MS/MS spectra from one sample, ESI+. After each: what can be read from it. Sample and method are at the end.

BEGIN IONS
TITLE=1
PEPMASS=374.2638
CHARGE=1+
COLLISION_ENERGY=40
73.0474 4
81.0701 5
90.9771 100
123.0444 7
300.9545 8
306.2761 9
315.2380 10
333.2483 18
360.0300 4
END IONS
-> Fragments with one fitting formula: 123.0444 C7H7O2+, 81.0701 C6H9+. No confident formula. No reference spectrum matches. Elutes at 630 s.

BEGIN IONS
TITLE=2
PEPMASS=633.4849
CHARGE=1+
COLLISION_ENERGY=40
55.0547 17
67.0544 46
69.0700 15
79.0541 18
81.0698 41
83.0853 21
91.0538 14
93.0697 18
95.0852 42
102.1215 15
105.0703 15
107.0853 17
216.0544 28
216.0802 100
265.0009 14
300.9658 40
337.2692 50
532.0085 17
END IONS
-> Fragments with one fitting formula: 107.0853 C8H11+, 105.0703 C8H9+, 95.0852 C7H11+, 93.0697 C7H9+, 91.0538 C7H7+, 83.0853 C6H11+, 81.0698 C6H9+, 79.0541 C6H7+, 69.0700 C5H9+, 67.0544 C5H7+, 55.0547 C4H7+. No confident formula. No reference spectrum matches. Elutes at 673 s.

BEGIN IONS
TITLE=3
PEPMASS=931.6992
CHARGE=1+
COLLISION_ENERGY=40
67.0549 6 C5H7+
69.0704 2 C5H9+
79.0549 3 C6H7+
81.0705 7 C6H9+
83.0862 1 C6H11+
91.0545 2 C7H7+
93.0703 3 C7H9+
95.0860 4 C7H11+
107.0854 2 C8H11+
109.1012 1 C8H13+
121.1010 1 C9H13+
133.1006 1 C10H13+
300.9746 3
317.2089 2 C18H30NaO3+
333.2039 2 C18H30NaO4+
335.2196 2 C18H32NaO4+
651.4567 3
931.6992 100 C57H96NaO8+ precursor
END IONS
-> Ion formula probably C57H96NaO8+. Elutes at 679 s.

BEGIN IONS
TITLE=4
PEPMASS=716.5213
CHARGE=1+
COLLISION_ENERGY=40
67.0548 4 C5H7+
69.0705 4 C5H9+
81.0705 4 C6H9+
98.0603 5 C5H8NO+
184.0740 8 C5H15NO4P+
215.9712 16
282.2798 10 C18H36NO+
300.9531 5
301.2107 7
302.2136 8 C19H28NO2+
306.2792 100 C20H36NO+
307.2820 8
648.4264 5
END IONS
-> C39H75NO8P+; most likely C39H74NO8P as [M+H]+. No structure assigned. Estimated probability 0.81. Elutes at 622 s.
Candidates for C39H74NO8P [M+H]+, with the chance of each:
- LNAPE 16:0/N-18:2, CCCCCC=CCC=CCCCCCCCC(=O)NCCOP(=O)(O)OCC(O)COC(=O)CCCCCCCCCCCCCCC: 30%
- CCCCCC=CCC=CCCCCCCCC(=O)NCCOP(=O)(O)OCC(COCCCCCCCCCCCCCC)OC(C)=O: 8%
- CCCCCC=CCC=CCCCCCCCCCCCCCCCC(=O)NCCOP(=O)(O)OCC(O)COC(=O)CCCCCCC: 3%
- not listed: 59%

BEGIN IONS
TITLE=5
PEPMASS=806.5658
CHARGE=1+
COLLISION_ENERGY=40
67.0548 25 C5H7+
69.0706 12 C5H9+
71.0736 12
79.0546 10 C6H7+
81.0704 23 C6H9+
83.0858 7 C6H11+
86.0969 63 C5H12N+
93.0702 9 C7H9+
95.0858 19 C7H11+
109.1015 7 C8H13+
146.9815 100 C2H5NaO4P+
300.9514 10
601.5145 9
623.4997 62
624.5008 5
747.4910 63
748.4922 7
806.5646 58 C44H82NNaO8P+ precursor
END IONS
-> C44H82NNaO8P+; most likely C44H82NO8P as [M+Na]+. No structure assigned. Estimated probability 0.83. Elutes at 625 s.

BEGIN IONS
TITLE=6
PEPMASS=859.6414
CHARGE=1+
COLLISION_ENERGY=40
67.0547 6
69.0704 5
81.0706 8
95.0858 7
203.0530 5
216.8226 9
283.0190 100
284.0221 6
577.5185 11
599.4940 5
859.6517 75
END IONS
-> Fragments with one fitting formula: 95.0858 C7H11+, 81.0706 C6H9+, 67.0547 C5H7+. No confident formula. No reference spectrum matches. The spectrum may be mixed. Elutes at 638 s.

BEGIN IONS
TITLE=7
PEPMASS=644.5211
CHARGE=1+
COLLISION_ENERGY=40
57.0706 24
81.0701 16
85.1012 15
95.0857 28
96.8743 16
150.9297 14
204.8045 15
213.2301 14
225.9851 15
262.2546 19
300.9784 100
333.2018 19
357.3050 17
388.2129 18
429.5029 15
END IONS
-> Fragments with one fitting formula: 95.0857 C7H11+, 85.1012 C6H13+, 81.0701 C6H9+, 57.0706 C4H9+. No confident formula. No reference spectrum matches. Elutes at 675 s.

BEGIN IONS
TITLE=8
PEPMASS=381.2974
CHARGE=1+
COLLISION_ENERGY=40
67.0549 1 C5H7+
69.0708 1 C5H9+
81.0704 2 C6H9+
83.0862 1 C6H11+
90.9778 1
95.0857 2 C7H11+
97.1012 1 C7H13+
133.1015 1 C10H13+
145.1020 1 C11H13+
147.1167 1 C11H15+
214.1322 1
223.8212 1
300.9636 9
381.2988 100 C21H42NaO4+ precursor
END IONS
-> Ion formula C21H42NaO4+; adduct and structure open. Class: Glycerolipids. Another ion of the same compound would help confirm this. Estimated probability 0.97. Elutes at 627 s.

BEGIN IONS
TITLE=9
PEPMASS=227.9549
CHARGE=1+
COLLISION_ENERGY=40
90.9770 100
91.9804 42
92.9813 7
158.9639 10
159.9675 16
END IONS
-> Likely inorganic or metal-containing ion. Estimated probability 0.80. Elutes at 667 s.

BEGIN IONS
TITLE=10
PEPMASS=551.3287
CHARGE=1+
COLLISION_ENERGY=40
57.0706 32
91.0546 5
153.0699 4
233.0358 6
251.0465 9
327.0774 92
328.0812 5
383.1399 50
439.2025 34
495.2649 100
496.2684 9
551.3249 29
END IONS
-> Ion formula C34H48O4P+; adduct and structure open. Elutes at 656 s.

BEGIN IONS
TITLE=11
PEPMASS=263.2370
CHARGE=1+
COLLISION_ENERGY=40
55.0550 7 C4H7+
64.9781 19
67.0549 31 C5H7+ loss of C13H24O
69.0705 8 C5H9+ loss of C13H22O
79.0549 7 C6H7+ loss of C12H24O
81.0705 37 C6H9+ loss of C12H22O
90.9770 7
93.0704 9 C7H9+ loss of C11H22O
95.0860 39 C7H11+ loss of C11H20O
97.0652 7 C6H9O+ loss of C12H22
107.0859 7 C8H11+ loss of C10H20O
109.1015 20 C8H13+ loss of C10H18O
121.1012 9 C9H13+ loss of C9H18O
123.1172 9 C9H15+ loss of C9H16O
133.1010 7 C10H13+ loss of C8H18O
147.1168 7 C11H15+ loss of C7H16O
245.2267 16 C18H29+ loss of H2O
263.2369 100 C18H31O+ precursor
END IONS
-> Ion formula C18H31O+; adduct and structure open. Estimated probability 1.00. Elutes at 650 s.

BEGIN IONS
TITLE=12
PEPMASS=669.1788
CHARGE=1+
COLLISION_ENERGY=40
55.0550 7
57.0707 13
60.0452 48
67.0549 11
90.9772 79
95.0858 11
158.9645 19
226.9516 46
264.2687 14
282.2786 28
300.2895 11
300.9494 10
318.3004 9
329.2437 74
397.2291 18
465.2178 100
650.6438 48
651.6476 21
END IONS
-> Fragments with one fitting formula: 95.0858 C7H11+, 67.0549 C5H7+, 60.0452 C2H6NO+, 57.0707 C4H9+, 55.0550 C4H7+. No confident formula. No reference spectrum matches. The spectrum may be mixed. Elutes at 674 s.

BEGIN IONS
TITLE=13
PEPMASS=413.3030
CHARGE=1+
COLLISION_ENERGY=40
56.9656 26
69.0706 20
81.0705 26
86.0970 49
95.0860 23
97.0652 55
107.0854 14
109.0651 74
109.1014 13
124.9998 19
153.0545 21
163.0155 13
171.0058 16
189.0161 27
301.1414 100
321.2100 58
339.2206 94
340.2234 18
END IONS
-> Fragments with one fitting formula: 109.1014 C8H13+, 109.0651 C7H9O+, 107.0854 C8H11+, 97.0652 C6H9O+, 95.0860 C7H11+, 86.0970 C5H12N+, 81.0705 C6H9+, 69.0706 C5H9+. No confident formula. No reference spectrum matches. The spectrum may be mixed. Elutes at 630 s.

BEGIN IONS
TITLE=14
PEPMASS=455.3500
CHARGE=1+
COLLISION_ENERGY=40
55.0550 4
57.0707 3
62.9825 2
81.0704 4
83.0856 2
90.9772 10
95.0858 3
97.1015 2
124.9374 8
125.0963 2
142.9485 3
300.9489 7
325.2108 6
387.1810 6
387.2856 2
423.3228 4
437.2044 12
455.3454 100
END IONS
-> Fragments with one fitting formula: 125.0963 C8H13O+, 97.1015 C7H13+, 95.0858 C7H11+, 83.0856 C6H11+, 81.0704 C6H9+, 57.0707 C4H9+, 55.0550 C4H7+. No confident formula. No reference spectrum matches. Elutes at 615 s.

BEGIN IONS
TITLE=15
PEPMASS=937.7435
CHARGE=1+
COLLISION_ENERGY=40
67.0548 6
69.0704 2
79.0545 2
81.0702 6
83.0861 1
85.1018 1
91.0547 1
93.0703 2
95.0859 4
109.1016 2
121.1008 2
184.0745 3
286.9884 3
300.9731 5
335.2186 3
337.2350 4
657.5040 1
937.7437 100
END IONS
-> Fragments with one fitting formula: 121.1008 C9H13+, 109.1016 C8H13+, 95.0859 C7H11+, 93.0703 C7H9+, 91.0547 C7H7+, 85.1018 C6H13+, 83.0861 C6H11+, 81.0702 C6H9+, 79.0545 C6H7+, 69.0704 C5H9+, 67.0548 C5H7+. No confident formula. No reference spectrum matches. Elutes at 676 s.

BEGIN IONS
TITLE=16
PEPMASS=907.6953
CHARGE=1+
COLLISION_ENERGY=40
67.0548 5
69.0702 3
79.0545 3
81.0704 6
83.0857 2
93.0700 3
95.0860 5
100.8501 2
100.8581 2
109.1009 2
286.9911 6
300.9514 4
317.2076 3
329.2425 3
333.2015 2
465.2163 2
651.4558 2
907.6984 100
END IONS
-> Fragments with one fitting formula: 109.1009 C8H13+, 95.0860 C7H11+, 93.0700 C7H9+, 83.0857 C6H11+, 81.0704 C6H9+, 79.0545 C6H7+, 69.0702 C5H9+, 67.0548 C5H7+. No confident formula. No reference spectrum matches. Elutes at 675 s.

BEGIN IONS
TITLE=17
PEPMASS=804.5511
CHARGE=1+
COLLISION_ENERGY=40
67.0549 31 C5H7+
69.0705 10 C5H9+
71.0735 11
79.0548 9 C6H7+
81.0705 31 C6H9+
86.0970 55 C5H12N+
91.0549 7 C7H7+
93.0703 10 C7H9+
95.0859 22 C7H11+
109.1014 9 C8H13+
146.9817 89 C2H5NaO4P+
184.0741 7
300.9547 12
523.3218 7 C29H48O6P+
621.4840 61
745.4764 52
746.4763 8 C40H70NNaO8P+ loss of C4H10
804.5530 100 C44H80NNaO8P+ precursor
END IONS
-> A weak lead: PC 36:4, C44H80NO8P, [M+Na]+. Estimated probability 0.59. Elutes at 667 s.

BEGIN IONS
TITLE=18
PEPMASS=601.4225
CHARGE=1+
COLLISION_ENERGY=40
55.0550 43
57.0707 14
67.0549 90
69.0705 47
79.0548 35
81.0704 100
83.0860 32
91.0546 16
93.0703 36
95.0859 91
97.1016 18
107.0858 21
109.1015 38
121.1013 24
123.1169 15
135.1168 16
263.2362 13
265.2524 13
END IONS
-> Fragments with one fitting formula: 135.1168 C10H15+, 123.1169 C9H15+, 121.1013 C9H13+, 109.1015 C8H13+, 107.0858 C8H11+, 97.1016 C7H13+, 95.0859 C7H11+, 93.0703 C7H9+, 91.0546 C7H7+, 83.0860 C6H11+, 81.0704 C6H9+, 79.0548 C6H7+, 69.0705 C5H9+, 67.0549 C5H7+, 57.0707 C4H9+, 55.0550 C4H7+. Tentative formulas, best first: C35H57N2O6+ (94% of fragment height); C40H57O4+ (94% of fragment height); C38H58NaO4+ (97% of fragment height). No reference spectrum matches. The spectrum may be mixed. Elutes at 673 s.

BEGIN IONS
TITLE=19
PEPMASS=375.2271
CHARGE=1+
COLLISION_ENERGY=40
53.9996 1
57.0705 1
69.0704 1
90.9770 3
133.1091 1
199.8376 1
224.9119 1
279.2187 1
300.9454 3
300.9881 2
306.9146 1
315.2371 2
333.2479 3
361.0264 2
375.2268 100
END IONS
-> Fragments with one fitting formula: 69.0704 C5H9+, 57.0705 C4H9+. No confident formula. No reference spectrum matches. Elutes at 617 s.

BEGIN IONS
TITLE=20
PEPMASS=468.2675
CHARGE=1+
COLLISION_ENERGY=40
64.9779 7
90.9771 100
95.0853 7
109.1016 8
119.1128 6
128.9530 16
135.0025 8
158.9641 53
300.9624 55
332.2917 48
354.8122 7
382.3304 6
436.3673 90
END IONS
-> Fragments with one fitting formula: 109.1016 C8H13+, 95.0853 C7H11+. No confident formula. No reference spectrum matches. Elutes at 647 s.

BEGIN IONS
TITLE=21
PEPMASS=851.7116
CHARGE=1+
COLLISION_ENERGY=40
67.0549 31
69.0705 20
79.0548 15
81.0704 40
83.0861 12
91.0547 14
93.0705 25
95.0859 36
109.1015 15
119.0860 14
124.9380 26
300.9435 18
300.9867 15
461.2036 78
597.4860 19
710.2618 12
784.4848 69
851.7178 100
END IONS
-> Fragments with one fitting formula: 119.0860 C9H11+, 109.1015 C8H13+, 95.0859 C7H11+, 93.0705 C7H9+, 91.0547 C7H7+, 83.0861 C6H11+, 81.0704 C6H9+, 79.0548 C6H7+, 69.0705 C5H9+, 67.0549 C5H7+. No confident formula. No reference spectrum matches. Elutes at 679 s.

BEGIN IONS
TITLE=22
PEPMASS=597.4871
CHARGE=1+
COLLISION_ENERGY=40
55.0549 9 C4H7+
67.0548 29 C5H7+
69.0704 10 C5H9+
79.0547 20 C6H7+
81.0703 36 C6H9+
91.0546 12 C7H7+
93.0702 22 C7H9+
95.0858 30 C7H11+
105.0700 10 C8H9+
107.0858 9 C8H11+
109.1014 11 C8H13+
119.0855 8 C9H11+
121.1010 12 C9H13+
131.0857 6 C10H11+
133.1012 7 C10H13+
135.1171 6 C10H15+
147.1169 5 C11H15+
597.4877 100 C39H65O4+ precursor
END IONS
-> Ion formula probably C39H65O4+. Elutes at 669 s.

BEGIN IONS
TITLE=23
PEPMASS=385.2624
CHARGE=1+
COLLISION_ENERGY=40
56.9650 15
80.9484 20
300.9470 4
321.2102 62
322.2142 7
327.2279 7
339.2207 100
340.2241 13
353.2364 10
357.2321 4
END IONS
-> Precursor loses CH4O to 353.2364, C2H6O to 339.2207. No confident formula. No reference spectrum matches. Elutes at 637 s.

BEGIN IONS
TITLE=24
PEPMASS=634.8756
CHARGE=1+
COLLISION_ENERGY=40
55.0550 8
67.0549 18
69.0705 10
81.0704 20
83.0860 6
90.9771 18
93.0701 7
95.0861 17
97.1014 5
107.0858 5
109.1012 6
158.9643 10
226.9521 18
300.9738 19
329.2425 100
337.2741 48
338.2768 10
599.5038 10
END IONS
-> Likely inorganic or metal-containing ion. This scan alone may not settle the call. Estimated probability 0.78. The spectrum may be mixed. Elutes at 675 s.

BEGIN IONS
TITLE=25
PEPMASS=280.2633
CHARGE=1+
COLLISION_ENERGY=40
55.0550 16 C4H7+
57.0705 7 C4H9+
67.0549 18 C5H7+
69.0706 22 C5H9+
81.0705 25 C6H9+ loss of C12H25NO
82.9457 8
83.0861 17 C6H11+ loss of C12H23NO
95.0860 22 C7H11+ loss of C11H23NO
97.1014 10 C7H13+ loss of C11H21NO
107.0859 6 C8H11+ loss of C10H23NO
109.1016 14 C8H13+ loss of C10H21NO
119.0854 7 C9H11+ loss of C9H23NO
202.0509 14
219.0580 8
220.0609 12
245.2268 22 C18H29+ loss of H2O + NH3
263.2364 31
280.2635 100 C18H34NO+ precursor
END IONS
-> Ion formula C18H34NO+; adduct and structure open. May be an in-source fragment. Estimated probability 1.00. Elutes at 662 s.

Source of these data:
Organism or sample type: Triticum aestivum
MS platform: Thermo Q Exactive HF-X Orbitrap
Run details: method: positive polarity, C18; extract: 80% methanol; material: grain; strain: Zhoumai 22; chromatography: Reversed phase; Thermo Hypersil GOLD C18 (100 x 2.1mm, 1.9um); sample source: wheat grains
Study: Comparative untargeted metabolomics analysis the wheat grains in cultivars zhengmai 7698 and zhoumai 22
